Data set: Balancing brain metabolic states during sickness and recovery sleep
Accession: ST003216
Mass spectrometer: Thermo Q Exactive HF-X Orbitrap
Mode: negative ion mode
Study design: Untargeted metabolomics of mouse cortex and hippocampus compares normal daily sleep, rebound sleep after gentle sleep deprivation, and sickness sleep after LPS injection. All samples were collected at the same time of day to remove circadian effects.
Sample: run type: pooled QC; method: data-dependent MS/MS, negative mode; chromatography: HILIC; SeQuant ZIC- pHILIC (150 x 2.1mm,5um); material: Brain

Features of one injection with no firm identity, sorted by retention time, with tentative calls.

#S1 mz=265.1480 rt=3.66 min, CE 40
strong (>30%): 96.9600 [HO4S-] 265.1474 [C12H25O4S- precursor]
weak (<5%): 164.8951 179.0541 79.9574 230.2604 121.9238 169.0451 103.9790
Annotation: C12H25O4S-; most likely C12H26O4S as [M-H]-. No structure assigned. Class: Organic sulfuric acids and derivatives. Confidence 0.85.
Structure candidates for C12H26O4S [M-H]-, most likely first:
Dodecyl sulfate, CCCCCCCCCCCCOS(=O)(=O)O, p=0.30
dodecan-6-yl hydrogen sulfate, CCCCCCC(CCCCC)OS(=O)(=O)O, p=0.04
dodecan-5-yl hydrogen sulfate, CCCCCCCC(CCCC)OS(=O)(=O)O, p=0.04
2-methylundecyl hydrogen sulfate, CCCCCCCCCC(C)COS(=O)(=O)O, p=0.03
7-methylundecyl hydrogen sulfate, CCCCC(C)CCCCCCOS(=O)(=O)O, p=0.03
not listed, p=0.56

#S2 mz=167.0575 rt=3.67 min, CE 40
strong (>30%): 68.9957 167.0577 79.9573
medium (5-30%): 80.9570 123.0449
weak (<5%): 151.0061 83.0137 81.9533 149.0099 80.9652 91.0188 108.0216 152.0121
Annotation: Best ion formula, uncertain: C5H12NO3S-. The selected precursor is its M+1 isotope peak. The spectrum may be mixed.

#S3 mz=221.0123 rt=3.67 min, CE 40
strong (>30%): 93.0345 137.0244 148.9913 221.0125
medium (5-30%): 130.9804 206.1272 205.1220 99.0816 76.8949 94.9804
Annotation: Candidate ion formulas, none certain: C7H9O6S- 0.88. The first would be C7H10O6S as [M-H]-. If C7H9O6S-: fragments: 148.9913 C4H5O4S-, 137.0244 C7H5O3-, 130.9804 C4H3O3S-, 94.9804 CH3O3S-, 93.0345 C6H5O-.

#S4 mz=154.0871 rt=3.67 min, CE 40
strong (>30%): 154.0872 [C8H12NO2- precursor]
weak (<5%): 127.0767 [C7H11O2-] 110.0610 [C6H8NO-] 82.0414 59.0406
Annotation: C8H12NO2-; most likely C8H13NO2 as [M-H]-. No structure assigned. Confidence 0.79.

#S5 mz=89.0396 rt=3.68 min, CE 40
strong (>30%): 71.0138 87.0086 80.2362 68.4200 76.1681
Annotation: Best ion formula, uncertain: C7H5-. Another ion of the same compound would help confirm this. The spectrum may be mixed.

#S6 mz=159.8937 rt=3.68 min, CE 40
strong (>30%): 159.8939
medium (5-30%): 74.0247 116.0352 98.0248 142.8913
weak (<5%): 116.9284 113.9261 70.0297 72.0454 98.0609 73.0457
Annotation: No confident match or formula. The spectrum may be mixed.

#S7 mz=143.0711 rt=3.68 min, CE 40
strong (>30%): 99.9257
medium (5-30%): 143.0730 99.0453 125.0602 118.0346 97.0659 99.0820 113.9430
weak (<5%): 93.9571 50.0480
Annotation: Composition C7H11O3-; not identified further. The spectrum may be mixed.

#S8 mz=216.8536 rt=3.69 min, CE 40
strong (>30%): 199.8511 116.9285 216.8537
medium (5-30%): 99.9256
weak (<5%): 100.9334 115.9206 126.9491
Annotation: Likely inorganic or metal-containing ion. Confidence 0.80.

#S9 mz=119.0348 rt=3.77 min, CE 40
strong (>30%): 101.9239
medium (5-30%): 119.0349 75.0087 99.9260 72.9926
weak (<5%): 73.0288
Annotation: Best ion formula, uncertain: C4H7O4-. The spectrum may be mixed.

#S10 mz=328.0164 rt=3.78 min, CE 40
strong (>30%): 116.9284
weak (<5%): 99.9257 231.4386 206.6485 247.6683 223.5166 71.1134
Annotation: Likely inorganic or metal-containing ion. A better scan would help confirm this. Confidence 0.78.

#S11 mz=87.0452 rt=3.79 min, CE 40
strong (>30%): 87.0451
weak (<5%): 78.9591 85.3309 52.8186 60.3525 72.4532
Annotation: Composition C4H7O2-; not identified further. Another ion of the same compound would help confirm this.

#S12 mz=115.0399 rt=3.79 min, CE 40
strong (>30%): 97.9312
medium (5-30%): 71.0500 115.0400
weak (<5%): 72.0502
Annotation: C5H7O3-; most likely C5H8O3 as [M-H]-. No structure assigned. The spectrum may be mixed.

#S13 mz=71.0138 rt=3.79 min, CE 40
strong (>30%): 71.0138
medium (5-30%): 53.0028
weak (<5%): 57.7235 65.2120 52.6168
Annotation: Composition C3H3O2-; not identified further. A better scan would help confirm this.

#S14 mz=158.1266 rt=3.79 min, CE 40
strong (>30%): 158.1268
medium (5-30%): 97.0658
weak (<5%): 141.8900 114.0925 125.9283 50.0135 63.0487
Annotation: Composition C9H17O2-; not identified further. The selected precursor is its M+1 isotope peak.

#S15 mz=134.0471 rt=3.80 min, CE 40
strong (>30%): 134.0471 [C5H4N5- precursor]
medium (5-30%): 107.0362 [C4H3N4-]
weak (<5%): 92.0254 [C4H2N3-]
Annotation: Composition C5H4N5-; not identified further. Possibly formed in the source. Confidence 1.00.

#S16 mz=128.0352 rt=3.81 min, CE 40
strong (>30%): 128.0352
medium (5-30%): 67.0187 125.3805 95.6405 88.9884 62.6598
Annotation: Composition C5H6NO3-; not identified further. A better scan would help confirm this.
